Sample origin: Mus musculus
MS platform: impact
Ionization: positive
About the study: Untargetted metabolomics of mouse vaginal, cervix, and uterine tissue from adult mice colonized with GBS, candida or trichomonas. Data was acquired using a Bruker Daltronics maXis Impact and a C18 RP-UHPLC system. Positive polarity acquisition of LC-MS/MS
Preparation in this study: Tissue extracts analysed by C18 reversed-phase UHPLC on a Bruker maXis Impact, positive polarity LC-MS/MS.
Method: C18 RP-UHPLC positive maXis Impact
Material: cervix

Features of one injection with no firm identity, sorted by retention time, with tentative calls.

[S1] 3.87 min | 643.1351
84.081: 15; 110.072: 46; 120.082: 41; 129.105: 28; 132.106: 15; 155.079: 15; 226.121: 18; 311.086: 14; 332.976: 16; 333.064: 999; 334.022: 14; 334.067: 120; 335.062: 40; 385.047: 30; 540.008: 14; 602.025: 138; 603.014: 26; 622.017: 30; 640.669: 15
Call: Tentative composition C24H28N8NaO8S2+.
Peak formulas, by exact mass: 120.082 = C8H10N+ | 110.072 = C5H8N3+

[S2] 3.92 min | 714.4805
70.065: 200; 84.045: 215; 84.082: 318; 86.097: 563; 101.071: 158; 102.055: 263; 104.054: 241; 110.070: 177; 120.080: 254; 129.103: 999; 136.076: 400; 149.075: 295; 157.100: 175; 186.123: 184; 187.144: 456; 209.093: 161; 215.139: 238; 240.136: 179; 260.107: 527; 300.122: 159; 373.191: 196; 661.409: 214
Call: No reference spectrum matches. Formula: undetermined. Fragments with one fitting formula: 129.103 C6H13N2O+, 102.055 C4H8NO2+, 101.071 C4H9N2O+, 86.097 C5H12N+, 84.082 C5H10N+, 84.045 C4H6NO+, 70.065 C4H8N+. Often a marker: 86.097 (leucine or isoleucine immonium), 84.082 (lysine or pipecolate immonium), 84.045 (glutamate or glutamine fragment); isomers are possible.

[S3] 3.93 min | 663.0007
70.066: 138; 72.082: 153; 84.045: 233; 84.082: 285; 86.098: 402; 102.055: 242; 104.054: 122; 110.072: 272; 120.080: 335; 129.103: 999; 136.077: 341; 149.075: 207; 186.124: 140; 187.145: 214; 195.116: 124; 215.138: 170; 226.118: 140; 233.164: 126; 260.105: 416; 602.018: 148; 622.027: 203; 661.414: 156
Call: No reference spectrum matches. Formula: undetermined. Fragments with one fitting formula: 136.077 C8H10NO+, 102.055 C4H8NO2+, 84.045 C4H6NO+, 70.066 C4H8N+. Often a marker: 136.077 (tyrosine immonium), 84.045 (glutamate or glutamine fragment); isomers are possible.

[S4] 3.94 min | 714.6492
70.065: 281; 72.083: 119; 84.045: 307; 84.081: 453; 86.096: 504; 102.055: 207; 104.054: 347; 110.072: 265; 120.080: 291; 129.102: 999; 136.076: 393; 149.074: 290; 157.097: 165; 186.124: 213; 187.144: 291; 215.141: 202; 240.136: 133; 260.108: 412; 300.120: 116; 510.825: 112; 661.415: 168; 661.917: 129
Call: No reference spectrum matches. Formula: undetermined. Fragments with one fitting formula: 110.072 C5H8N3+, 102.055 C4H8NO2+, 86.096 C5H12N+, 84.081 C5H10N+, 84.045 C4H6NO+, 70.065 C4H8N+. Often a marker: 110.072 (histidine immonium), 86.096 (leucine or isoleucine immonium), 84.081 (lysine or pipecolate immonium); isomers are possible.

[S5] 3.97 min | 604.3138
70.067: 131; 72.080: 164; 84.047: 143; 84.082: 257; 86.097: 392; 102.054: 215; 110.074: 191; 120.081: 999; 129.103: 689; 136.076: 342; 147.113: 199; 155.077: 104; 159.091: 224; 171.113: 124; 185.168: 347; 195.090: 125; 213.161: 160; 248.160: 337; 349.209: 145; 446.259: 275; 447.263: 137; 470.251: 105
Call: Tentative composition C33H42N5O6+.
Peak formulas, by exact mass: 470.251 = C32H30N4+• | 349.209 = C14H29N4O6+ | 213.161 = C11H21N2O2+ | 195.090 = C10H13NO3+• | 147.113 = C6H15N2O2+ | 136.076 = C8H10NO+ | 129.103 = C6H13N2O+ | 120.081 = C8H10N+ | 86.097 = C5H12N+ | 84.082 = C5H10N+

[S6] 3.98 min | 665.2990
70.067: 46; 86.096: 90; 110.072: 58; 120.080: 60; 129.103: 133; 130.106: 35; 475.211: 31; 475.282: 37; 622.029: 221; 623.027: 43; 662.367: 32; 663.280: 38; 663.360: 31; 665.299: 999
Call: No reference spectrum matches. Formula: undetermined. Fragments with one fitting formula: 129.103 C6H13N2O+, 110.072 C5H8N3+, 86.096 C5H12N+. Often a marker: 110.072 (histidine immonium), 86.096 (leucine or isoleucine immonium); isomers are possible.

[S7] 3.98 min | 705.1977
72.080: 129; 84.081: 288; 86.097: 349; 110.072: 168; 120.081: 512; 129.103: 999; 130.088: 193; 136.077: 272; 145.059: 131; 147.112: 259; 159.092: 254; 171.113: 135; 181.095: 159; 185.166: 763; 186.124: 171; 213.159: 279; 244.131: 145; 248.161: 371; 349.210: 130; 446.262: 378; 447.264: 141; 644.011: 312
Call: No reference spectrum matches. Formula: undetermined. Fragments with one fitting formula: 159.092 C10H11N2+, 136.077 C8H10NO+, 120.081 C8H10N+, 110.072 C5H8N3+, 86.097 C5H12N+, 84.081 C5H10N+, 72.080 C4H10N+. Often a marker: 159.092 (tryptophan immonium), 136.077 (tyrosine immonium), 120.081 (phenylalanine immonium); isomers are possible.

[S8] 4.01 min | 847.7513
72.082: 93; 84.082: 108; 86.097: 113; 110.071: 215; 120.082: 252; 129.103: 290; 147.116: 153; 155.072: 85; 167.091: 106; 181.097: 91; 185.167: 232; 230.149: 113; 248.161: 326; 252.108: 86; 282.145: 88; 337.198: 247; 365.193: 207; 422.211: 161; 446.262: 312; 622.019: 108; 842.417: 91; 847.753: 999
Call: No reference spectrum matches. Formula: undetermined. Fragments with one fitting formula: 129.103 C6H13N2O+, 120.082 C8H10N+, 110.071 C5H8N3+, 86.097 C5H12N+, 72.082 C4H10N+. Often a marker: 120.082 (phenylalanine immonium), 110.071 (histidine immonium), 86.097 (leucine or isoleucine immonium); isomers are possible.
